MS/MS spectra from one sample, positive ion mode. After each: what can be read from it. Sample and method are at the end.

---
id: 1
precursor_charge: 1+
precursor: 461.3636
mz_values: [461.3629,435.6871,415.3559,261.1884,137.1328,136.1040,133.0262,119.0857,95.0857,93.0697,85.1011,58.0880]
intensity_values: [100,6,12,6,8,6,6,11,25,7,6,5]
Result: Best ion formula, uncertain: C29H49O4+. tR 335 s.
Fragment ions: m/z 461.3629 precursor; m/z 415.3559 C28H47O2+ loss of CH2O2; m/z 137.1328 C10H17+; m/z 119.0857 C9H11+; m/z 95.0857 C7H11+; m/z 93.0697 C7H9+; m/z 85.1011 C6H13+
Ranked candidates for C29H48O4 [M+H]+: CCC(C(C)C)C(O)C(O)C(C)C1CCC2C3C(=O)C=C4CC(O)CCC4(C)C3CCC12C (0.20); CCC(CCC(C)C1CCC2(O)C3=CC(=O)C4CC(O)C(O)CC4(C)C3CCC12C)C(C)C (0.08); COCOC1CCC2(C)C(CCC3C2CCC2(C)C3C(=O)C3C2C(C)CC3(O)CC(C)C)C1 (0.04); not listed (0.68)

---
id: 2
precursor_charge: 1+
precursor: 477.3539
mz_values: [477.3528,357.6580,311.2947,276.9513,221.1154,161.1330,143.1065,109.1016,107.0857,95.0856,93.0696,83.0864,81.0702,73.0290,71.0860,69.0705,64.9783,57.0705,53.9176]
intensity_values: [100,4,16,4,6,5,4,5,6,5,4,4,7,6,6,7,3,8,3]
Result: Best ion formula, uncertain: C27H50NaO5+. A better scan would help confirm this. tR 334 s.
Fragment ions: m/z 477.3528 precursor; m/z 311.2947 C20H39O2+ loss of C7H11NaO3; m/z 221.1154 C11H18NaO3+; m/z 161.1330 C12H17+; m/z 143.1065 C8H15O2+; m/z 109.1016 C8H13+; m/z 107.0857 C8H11+; m/z 95.0856 C7H11+; m/z 93.0696 C7H9+; m/z 83.0864 C6H11+; m/z 81.0702 C6H9+; m/z 73.0290 C3H5O2+; m/z 71.0860 C5H11+; m/z 69.0705 C5H9+; m/z 57.0705 C4H9+

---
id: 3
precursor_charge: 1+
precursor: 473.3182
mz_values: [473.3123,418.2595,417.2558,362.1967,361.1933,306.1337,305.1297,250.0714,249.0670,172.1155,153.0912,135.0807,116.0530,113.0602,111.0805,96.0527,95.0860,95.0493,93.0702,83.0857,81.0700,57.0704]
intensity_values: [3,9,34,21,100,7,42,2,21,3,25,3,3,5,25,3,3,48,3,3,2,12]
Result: C29H46O3P+; most likely C29H45O3P as [M+H]+. No structure assigned. Class: Benzene and substituted derivatives. A better scan would help confirm this. tR 336 s.
Fragment ions: m/z 417.2558 C25H38O3P+ loss of C4H8; m/z 361.1933 C21H30O3P+ loss of C8H16; m/z 305.1297 C17H22O3P+ loss of C12H24; m/z 249.0670 C13H14O3P+; m/z 57.0704 C4H9+
Ranked candidates for C29H45O3P [M+H]+: CC(C)(C)c1ccc(OP(C)(=O)Oc2ccc(C(C)(C)C)cc2C(C)(C)C)c(C(C)(C)C)c1 (0.20); bis(2,4-ditert-butylphenyl) methyl phosphite, COP(Oc1ccc(C(C)(C)C)cc1C(C)(C)C)Oc1ccc(C(C)(C)C)cc1C(C)(C)C (0.11); Cc1cc(C(C)(C)C)c(OP(O)Oc2ccc(C(C)(C)C)cc2C(C)(C)C)c(C(C)(C)C)c1 (0.09); not listed (0.60)

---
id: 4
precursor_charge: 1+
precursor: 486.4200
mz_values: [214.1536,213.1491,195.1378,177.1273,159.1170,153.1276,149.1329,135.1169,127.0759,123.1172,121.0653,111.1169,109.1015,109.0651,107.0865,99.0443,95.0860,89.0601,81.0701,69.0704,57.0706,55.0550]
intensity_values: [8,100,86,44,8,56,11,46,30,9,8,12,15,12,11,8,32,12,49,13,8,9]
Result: By mass alone: 159.1170 C12H15+, 153.1276 C10H17O+, 149.1329 C11H17+, 135.1169 C10H15+, 127.0759 C7H11O2+, 123.1172 C9H15+, 121.0653 C8H9O+, 111.1169 C8H15+, 109.1015 C8H13+, 109.0651 C7H9O+, 107.0865 C8H11+, 99.0443 C5H7O2+, 95.0860 C7H11+, 89.0601 C4H9O2+, 81.0701 C6H9+, 69.0704 C5H9+, 57.0706 C4H9+, 55.0550 C4H7+. Formula: undetermined. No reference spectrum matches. tR 337 s.

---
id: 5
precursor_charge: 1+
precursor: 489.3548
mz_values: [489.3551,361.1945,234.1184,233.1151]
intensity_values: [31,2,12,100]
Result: C28H50NaO5+; most likely C28H50O5 as [M+Na]+. No structure assigned. tR 334 s.
Fragment ions: m/z 489.3551 precursor; m/z 233.1151 C12H18NaO3+

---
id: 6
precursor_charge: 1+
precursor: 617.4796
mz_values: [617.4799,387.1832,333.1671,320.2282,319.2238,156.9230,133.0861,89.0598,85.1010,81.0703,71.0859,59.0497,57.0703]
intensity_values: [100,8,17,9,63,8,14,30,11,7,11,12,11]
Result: By mass alone: 89.0598 C4H9O2+, 85.1010 C6H13+, 81.0703 C6H9+, 71.0859 C5H11+, 59.0497 C3H7O+, 57.0703 C4H9+. Possible markers: 89.0598 (polyethylene glycol unit). Formula: undetermined. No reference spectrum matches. tR 336 s.

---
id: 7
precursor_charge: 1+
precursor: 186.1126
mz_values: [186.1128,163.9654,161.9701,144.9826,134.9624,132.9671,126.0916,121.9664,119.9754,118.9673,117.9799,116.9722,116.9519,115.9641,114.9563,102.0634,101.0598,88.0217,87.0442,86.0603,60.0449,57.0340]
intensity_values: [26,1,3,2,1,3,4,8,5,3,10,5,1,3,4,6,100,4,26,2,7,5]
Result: Best ion formula, uncertain: C9H16NO3+. tR 339 s.
Fragment ions: m/z 186.1128 precursor; m/z 101.0598 C5H9O2+ loss of C4H7NO; m/z 87.0442 C4H7O2+ loss of C5H9NO; m/z 60.0449 C2H6NO+ loss of C7H10O2; m/z 57.0340 C3H5O+ loss of C6H11NO2

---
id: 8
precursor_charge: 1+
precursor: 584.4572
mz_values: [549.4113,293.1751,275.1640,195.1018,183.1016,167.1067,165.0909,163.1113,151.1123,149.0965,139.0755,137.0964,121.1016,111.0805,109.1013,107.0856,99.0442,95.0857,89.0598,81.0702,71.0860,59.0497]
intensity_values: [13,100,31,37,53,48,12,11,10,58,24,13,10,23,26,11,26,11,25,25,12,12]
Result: By mass alone: 151.1123 C10H15O+, 149.0965 C10H13O+, 137.0964 C9H13O+, 121.1016 C9H13+, 109.1013 C8H13+, 107.0856 C8H11+, 99.0442 C5H7O2+, 95.0857 C7H11+, 89.0598 C4H9O2+, 81.0702 C6H9+, 71.0860 C5H11+, 59.0497 C3H7O+. Possible markers: 89.0598 (polyethylene glycol unit). Formula: undetermined. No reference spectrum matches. tR 337 s.

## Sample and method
Source: Homo sapiens
Instrument: Q Exactive
Extract: ethanol-water (9:1)
Method: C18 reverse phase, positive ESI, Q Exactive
Material: arm skin swab
Time: day 2
Keywords: SEED, untargeted metabolomics, fecal
